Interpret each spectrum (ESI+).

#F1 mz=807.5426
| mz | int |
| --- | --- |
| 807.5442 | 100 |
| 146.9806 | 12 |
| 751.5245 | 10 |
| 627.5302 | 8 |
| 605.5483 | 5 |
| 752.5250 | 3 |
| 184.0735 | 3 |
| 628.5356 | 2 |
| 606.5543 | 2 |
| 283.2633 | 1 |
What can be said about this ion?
Tentative composition C40H80NaO14+. This ion alone may not settle the call. tR 8.8 min.

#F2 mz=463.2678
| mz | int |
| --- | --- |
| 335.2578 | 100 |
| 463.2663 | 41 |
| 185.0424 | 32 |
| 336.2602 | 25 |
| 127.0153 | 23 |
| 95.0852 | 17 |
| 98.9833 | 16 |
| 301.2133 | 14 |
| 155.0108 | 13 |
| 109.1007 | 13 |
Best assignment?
Tentative composition C24H40NaO7+. This ion alone may not settle the call. tR 7.0 min.
Fragment ions: 463.2663: precursor | 335.2578: C21H35O3+ | 301.2133: C18H30NaO2+ | 185.0424: C6H10NaO5+ | 127.0153: C7H4NaO+ | 109.1007: C8H13+ | 95.0852: C7H11+

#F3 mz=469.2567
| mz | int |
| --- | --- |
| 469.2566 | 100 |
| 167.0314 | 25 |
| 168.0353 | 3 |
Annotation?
Tentative composition C26H38NaO6+. This ion alone may not settle the call. tR 7.1 min.
Fragment ions: 469.2566: precursor | 167.0314: C6H8NaO4+

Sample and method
Source given for the study: food metagenome
Instrument: maXis
Method: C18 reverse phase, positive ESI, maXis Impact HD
Extract: ethanol-water
Material: food
Data set: GFOP - Food - Plate1-26;28
